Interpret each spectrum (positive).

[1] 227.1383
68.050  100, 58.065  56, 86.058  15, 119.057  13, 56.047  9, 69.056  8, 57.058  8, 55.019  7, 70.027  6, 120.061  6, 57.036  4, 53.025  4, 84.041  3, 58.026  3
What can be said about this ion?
Tentatively cyclo(L-Leu-L-4-Hyp), CC(C)CC1NC(=O)C2CC(O)CN2C1=O or a related isomer (C11H18N2O3, [M+H]+). Class: Carboxylic acids and derivatives. RT = 58 s.
Assigned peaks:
  58.065: C3H8N+
  68.050: C4H6N+
  70.027: C3H4NO+
  86.058: C4H8NO+
Chance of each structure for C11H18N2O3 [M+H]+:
  0.22 cyclo(L-Leu-L-4-Hyp), CC(C)CC1NC(=O)C2CC(O)CN2C1=O
  0.06 CC(C)CC1NC(=O)C2C(O)CCN2C1=O
  0.04 CCC(C)C1NC(=O)C2CC(O)CN2C1=O
  0.04 CCC(C)C1NC(=O)C2C(O)CCN2C1=O
  0.64 other

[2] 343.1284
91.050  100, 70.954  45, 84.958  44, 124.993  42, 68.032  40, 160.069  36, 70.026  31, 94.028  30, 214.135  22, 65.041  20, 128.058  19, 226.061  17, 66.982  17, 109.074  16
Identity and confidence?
Ion formula probably C16H20N2NaO5+. Another ion of the same compound would help confirm this. RT = 61 s.
Assigned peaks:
  70.026: CH5NNaO+
  94.028: C5H4NO+

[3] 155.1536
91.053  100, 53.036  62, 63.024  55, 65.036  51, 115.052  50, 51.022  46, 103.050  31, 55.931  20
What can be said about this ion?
Composition C9H19N2+; not identified further. A better scan would help confirm this. Some main peaks are unassigned, so the spectrum may be mixed. RT = 55 s

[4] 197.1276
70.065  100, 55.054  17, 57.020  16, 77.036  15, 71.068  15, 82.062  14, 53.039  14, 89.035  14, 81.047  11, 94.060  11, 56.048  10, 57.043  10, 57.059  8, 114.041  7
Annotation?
Ion C10H17N2O2+, likely [M+H]+ of C10H16N2O2; structure open. RT = 58 s.
Assigned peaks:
  53.039: C4H5+
  55.054: C4H7+
  56.048: C3H6N+
  57.043: C2H5N2+
  70.065: C4H8N+
  89.035: C2H5N2O2+

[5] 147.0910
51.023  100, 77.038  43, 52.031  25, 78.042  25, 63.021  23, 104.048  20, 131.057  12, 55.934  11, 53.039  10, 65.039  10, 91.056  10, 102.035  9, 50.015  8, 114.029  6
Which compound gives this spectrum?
Likely Dimethylbenzimidazole, Cc1cc2nc[nH]c2cc1C (C9H10N2, [M+H]+). RT = 55 s.
Assigned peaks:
  51.023: C4H3+
  53.039: C4H5+
  63.021: C5H3+
  65.039: C5H5+
  77.038: C6H5+ phenyl
  104.048: C7H6N+
Chance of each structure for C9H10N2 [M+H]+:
  0.72 Dimethylbenzimidazole, Cc1cc2nc[nH]c2cc1C
  0.28 other

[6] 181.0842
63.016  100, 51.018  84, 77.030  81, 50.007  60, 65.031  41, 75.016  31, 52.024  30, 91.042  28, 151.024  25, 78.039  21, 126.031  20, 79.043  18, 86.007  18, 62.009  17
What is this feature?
Ion formula probably C10H13O3+. Some main peaks are unassigned, so the spectrum may be mixed. RT = 64 s

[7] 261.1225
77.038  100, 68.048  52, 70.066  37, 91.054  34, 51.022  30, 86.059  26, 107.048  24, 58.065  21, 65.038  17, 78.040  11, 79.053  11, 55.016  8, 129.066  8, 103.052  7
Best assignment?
Tentatively cyclo(tyrosyl-prolyl), O=C1NC(Cc2ccc(O)cc2)C(=O)N2CCCC12 or a related isomer (C14H16N2O3, [M+H]+). RT = 54 s.
Assigned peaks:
  51.022: C4H3+
  55.016: C3H3O+
  58.065: C3H8N+
  65.038: C5H5+
  68.048: C4H6N+
  70.066: C4H8N+
  77.038: C6H5+
  79.053: C6H7+
  86.059: C4H8NO+
  91.054: C7H7+
  107.048: C7H7O+
  129.066: C5H9N2O2+
Chance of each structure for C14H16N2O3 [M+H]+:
  0.63 cyclo(tyrosyl-prolyl), O=C1NC(Cc2ccc(O)cc2)C(=O)N2CCCC12
  0.03 O=C1C2CCCN2C(=O)C(Cc2ccccc2)N1O (in silico)
  0.34 other

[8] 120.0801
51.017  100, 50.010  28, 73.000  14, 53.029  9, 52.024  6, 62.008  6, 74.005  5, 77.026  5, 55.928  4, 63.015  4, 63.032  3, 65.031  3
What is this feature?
Ion formula probably C8H10N+. Some main peaks are unassigned, so the spectrum may be mixed. RT = 64 s

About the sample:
Organism or sample type: Antarctic bacteria
Instrument: Agilent QTOF
Study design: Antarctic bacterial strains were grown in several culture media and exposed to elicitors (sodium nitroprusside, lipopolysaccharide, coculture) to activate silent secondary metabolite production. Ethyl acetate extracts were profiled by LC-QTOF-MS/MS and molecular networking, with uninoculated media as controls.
Run details: medium: CGA
Dataset: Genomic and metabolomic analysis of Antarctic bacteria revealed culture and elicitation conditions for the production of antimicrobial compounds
